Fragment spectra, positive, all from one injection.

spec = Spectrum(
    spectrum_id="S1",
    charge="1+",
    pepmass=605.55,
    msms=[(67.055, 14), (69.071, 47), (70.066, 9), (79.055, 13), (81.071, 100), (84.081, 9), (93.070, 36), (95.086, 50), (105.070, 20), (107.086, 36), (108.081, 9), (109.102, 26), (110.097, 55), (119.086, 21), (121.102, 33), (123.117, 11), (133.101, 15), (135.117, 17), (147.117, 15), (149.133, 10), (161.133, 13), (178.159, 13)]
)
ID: Small ions: 161.133 C12H17+, 149.133 C11H17+, 147.117 C11H15+, 133.101 C10H13+, 123.117 C9H15+, 119.086 C9H11+, 110.097 C7H12N+, 109.102 C8H13+, 108.081 C7H10N+, 107.086 C8H11+, 105.070 C8H9+, 95.086 C7H11+, 93.070 C7H9+. No confident formula. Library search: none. Observed at 10.7 min.

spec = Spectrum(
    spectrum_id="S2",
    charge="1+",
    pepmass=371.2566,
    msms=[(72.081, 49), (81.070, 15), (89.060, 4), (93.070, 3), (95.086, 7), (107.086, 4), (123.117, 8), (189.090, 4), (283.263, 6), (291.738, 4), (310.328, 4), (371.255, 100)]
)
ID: Small ions: 123.117 C9H15+, 95.086 C7H11+, 93.070 C7H9+, 89.060 C4H9O2+, 81.070 C6H9+. No confident formula. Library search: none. Observed at 10.8 min.

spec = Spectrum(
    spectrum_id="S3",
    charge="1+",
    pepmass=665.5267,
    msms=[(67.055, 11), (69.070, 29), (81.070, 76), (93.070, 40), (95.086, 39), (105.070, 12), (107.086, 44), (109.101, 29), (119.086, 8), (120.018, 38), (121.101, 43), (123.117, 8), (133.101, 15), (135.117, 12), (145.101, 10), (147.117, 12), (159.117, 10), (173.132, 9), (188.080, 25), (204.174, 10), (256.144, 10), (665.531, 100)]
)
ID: Small ions: 159.117 C12H15+, 147.117 C11H15+, 133.101 C10H13+, 123.117 C9H15+, 119.086 C9H11+, 109.101 C8H13+, 107.086 C8H11+, 105.070 C8H9+, 95.086 C7H11+, 93.070 C7H9+, 81.070 C6H9+. No confident formula. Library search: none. Observed at 10.7 min.

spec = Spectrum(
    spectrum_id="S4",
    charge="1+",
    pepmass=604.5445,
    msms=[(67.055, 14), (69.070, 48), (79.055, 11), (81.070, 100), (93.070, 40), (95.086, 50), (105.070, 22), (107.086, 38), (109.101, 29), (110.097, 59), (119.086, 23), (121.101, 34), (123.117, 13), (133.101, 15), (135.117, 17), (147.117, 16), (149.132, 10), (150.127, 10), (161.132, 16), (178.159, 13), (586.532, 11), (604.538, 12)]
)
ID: Small ions: 150.127 C10H16N+, 149.132 C11H17+, 147.117 C11H15+, 133.101 C10H13+, 123.117 C9H15+, 119.086 C9H11+, 110.097 C7H12N+, 109.101 C8H13+, 107.086 C8H11+, 105.070 C8H9+, 95.086 C7H11+, 93.070 C7H9+, 81.070 C6H9+, 79.055 C6H7+, 69.070 C5H9+, 67.055 C5H7+. No confident formula. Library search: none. Observed at 10.7 min.

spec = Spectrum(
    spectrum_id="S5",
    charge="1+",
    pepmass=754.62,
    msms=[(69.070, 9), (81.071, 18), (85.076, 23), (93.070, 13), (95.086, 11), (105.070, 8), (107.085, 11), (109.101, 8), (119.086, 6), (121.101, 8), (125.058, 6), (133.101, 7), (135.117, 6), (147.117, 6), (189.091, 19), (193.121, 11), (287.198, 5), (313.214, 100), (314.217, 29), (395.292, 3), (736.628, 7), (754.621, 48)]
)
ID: Small ions: 147.117 C11H15+, 133.101 C10H13+, 119.086 C9H11+, 109.101 C8H13+, 107.085 C8H11+, 105.070 C8H9+, 95.086 C7H11+, 93.070 C7H9+, 85.076 C4H9N2+, 69.070 C5H9+. No confident formula. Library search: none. Observed at 10.8 min.

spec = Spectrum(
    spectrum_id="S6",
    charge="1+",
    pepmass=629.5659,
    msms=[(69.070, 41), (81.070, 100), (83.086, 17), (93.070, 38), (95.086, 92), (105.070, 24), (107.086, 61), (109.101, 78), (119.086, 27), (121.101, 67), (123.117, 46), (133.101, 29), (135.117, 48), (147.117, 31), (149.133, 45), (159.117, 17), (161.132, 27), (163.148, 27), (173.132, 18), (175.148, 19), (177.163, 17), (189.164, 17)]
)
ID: Small ions: 173.132 C13H17+, 163.148 C12H19+, 161.132 C12H17+, 159.117 C12H15+, 149.133 C11H17+, 147.117 C11H15+, 133.101 C10H13+, 123.117 C9H15+, 119.086 C9H11+, 109.101 C8H13+, 107.086 C8H11+, 105.070 C8H9+, 95.086 C7H11+, 93.070 C7H9+, 83.086 C6H11+, 81.070 C6H9+. No confident formula. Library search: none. Observed at 10.8 min.

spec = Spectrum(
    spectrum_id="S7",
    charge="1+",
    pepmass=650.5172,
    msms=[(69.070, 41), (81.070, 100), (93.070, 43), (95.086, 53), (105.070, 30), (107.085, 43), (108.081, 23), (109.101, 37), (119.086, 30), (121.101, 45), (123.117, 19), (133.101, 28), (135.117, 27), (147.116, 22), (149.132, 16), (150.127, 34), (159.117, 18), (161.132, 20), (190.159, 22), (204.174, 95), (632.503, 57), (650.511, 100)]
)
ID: Small ions: 161.132 C12H17+, 159.117 C12H15+, 149.132 C11H17+, 133.101 C10H13+, 123.117 C9H15+, 119.086 C9H11+, 109.101 C8H13+, 108.081 C7H10N+, 107.085 C8H11+, 105.070 C8H9+, 95.086 C7H11+, 93.070 C7H9+, 81.070 C6H9+, 69.070 C5H9+. No confident formula. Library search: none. Observed at 10.6 min.

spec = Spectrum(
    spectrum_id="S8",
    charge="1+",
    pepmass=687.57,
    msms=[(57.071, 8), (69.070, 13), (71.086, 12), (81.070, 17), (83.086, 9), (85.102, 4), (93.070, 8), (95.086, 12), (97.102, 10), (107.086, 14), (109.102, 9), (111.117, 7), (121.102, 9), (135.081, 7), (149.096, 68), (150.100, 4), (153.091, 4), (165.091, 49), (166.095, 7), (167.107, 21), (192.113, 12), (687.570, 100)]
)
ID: Small ions: 167.107 C10H15O2+, 165.091 C10H13O2+, 153.091 C9H13O2+, 149.096 C10H13O+, 135.081 C9H11O+, 111.117 C8H15+, 107.086 C8H11+, 93.070 C7H9+. No confident formula. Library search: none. Observed at 10.7 min.

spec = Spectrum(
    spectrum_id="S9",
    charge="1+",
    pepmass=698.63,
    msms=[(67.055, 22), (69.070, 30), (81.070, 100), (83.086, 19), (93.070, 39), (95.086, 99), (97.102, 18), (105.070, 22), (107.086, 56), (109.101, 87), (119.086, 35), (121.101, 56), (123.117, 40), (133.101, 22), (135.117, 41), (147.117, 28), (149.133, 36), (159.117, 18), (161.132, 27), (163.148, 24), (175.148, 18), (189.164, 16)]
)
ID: Small ions: 163.148 C12H19+, 161.132 C12H17+, 159.117 C12H15+, 149.133 C11H17+, 147.117 C11H15+, 133.101 C10H13+, 123.117 C9H15+, 119.086 C9H11+, 109.101 C8H13+, 107.086 C8H11+, 105.070 C8H9+, 97.102 C7H13+, 95.086 C7H11+, 93.070 C7H9+, 83.086 C6H11+, 81.070 C6H9+. No confident formula. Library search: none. Observed at 10.8 min.

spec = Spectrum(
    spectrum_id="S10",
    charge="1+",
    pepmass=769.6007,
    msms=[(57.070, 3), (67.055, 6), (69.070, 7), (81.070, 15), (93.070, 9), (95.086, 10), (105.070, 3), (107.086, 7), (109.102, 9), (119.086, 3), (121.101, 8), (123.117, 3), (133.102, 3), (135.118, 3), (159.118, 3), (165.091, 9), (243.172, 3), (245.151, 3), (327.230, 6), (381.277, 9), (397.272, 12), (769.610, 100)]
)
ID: Small ions: 165.091 C10H13O2+, 133.102 C10H13+, 123.117 C9H15+, 119.086 C9H11+, 109.102 C8H13+, 107.086 C8H11+, 105.070 C8H9+, 95.086 C7H11+, 93.070 C7H9+, 81.070 C6H9+, 69.070 C5H9+, 57.070 C4H9+. No confident formula. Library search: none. Observed at 10.7 min.

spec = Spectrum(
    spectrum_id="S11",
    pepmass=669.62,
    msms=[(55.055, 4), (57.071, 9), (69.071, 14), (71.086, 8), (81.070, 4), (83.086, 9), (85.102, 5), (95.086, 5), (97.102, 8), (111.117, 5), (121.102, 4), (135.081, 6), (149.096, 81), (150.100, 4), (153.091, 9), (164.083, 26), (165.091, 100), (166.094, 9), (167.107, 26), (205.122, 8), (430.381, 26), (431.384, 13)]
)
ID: Small ions: 149.096 C10H13O+, 135.081 C9H11O+, 111.117 C8H15+, 97.102 C7H13+, 83.086 C6H11+. No confident formula. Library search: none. Observed at 10.7 min.

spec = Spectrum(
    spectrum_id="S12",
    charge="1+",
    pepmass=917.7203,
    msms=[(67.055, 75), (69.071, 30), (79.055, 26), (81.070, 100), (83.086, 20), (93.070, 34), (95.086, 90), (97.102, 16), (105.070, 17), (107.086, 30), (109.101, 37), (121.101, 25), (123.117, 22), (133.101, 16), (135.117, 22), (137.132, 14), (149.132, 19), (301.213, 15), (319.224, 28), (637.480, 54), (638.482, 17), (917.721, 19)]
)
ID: Small ions: 137.132 C10H17+, 133.101 C10H13+, 123.117 C9H15+, 109.101 C8H13+, 107.086 C8H11+, 105.070 C8H9+, 97.102 C7H13+, 95.086 C7H11+, 93.070 C7H9+, 83.086 C6H11+, 81.070 C6H9+, 79.055 C6H7+. No confident formula. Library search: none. Observed at 10.8 min.

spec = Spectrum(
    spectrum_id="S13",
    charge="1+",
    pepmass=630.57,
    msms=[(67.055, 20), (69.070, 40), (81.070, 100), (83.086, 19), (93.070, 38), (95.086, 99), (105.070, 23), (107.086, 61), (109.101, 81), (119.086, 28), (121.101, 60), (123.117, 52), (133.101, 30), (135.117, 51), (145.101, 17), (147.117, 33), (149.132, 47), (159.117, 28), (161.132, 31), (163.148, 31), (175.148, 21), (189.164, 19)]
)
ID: Small ions: 163.148 C12H19+, 159.117 C12H15+, 149.132 C11H17+, 147.117 C11H15+, 145.101 C11H13+, 133.101 C10H13+, 123.117 C9H15+, 119.086 C9H11+, 109.101 C8H13+, 107.086 C8H11+, 105.070 C8H9+, 95.086 C7H11+, 93.070 C7H9+, 83.086 C6H11+, 81.070 C6H9+, 69.070 C5H9+, 67.055 C5H7+. No confident formula. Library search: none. Observed at 10.7 min.

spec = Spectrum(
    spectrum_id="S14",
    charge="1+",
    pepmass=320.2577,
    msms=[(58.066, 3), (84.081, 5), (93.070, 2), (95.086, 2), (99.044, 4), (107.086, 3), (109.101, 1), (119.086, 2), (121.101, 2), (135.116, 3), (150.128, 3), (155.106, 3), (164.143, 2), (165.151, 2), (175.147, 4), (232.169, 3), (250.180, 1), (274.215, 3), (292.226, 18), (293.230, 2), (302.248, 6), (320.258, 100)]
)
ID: Small ions: 164.143 C11H18N+, 150.128 C10H16N+, 119.086 C9H11+, 107.086 C8H11+, 99.044 C5H7O2+, 95.086 C7H11+, 93.070 C7H9+, 84.081 C5H10N+, 58.066 C3H8N+. No confident formula. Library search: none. Observed at 10.6 min.

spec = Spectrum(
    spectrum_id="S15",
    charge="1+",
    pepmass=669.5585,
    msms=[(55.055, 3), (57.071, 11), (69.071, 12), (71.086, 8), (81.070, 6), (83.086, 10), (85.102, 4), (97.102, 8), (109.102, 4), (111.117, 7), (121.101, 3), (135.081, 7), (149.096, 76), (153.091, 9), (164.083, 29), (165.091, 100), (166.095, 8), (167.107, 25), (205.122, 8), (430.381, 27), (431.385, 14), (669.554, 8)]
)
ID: Small ions: 167.107 C10H15O2+, 165.091 C10H13O2+, 149.096 C10H13O+, 135.081 C9H11O+, 111.117 C8H15+, 97.102 C7H13+, 83.086 C6H11+, 81.070 C6H9+. No confident formula. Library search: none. Observed at 10.7 min.

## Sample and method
Species: Euphorbiaceae
Acquired on: Q-Exactive Plus
Study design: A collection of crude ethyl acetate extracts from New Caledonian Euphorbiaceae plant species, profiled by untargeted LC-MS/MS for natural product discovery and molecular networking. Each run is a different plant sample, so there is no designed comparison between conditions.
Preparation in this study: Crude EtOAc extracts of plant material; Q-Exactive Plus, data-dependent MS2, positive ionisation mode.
Method: Q-Exactive Plus, ddMS2, positive mode
Extract: ethyl acetate
Material: plant crude extract
Setting: New Caledonia
Title: New Caledonian Euphorbiaceae part1
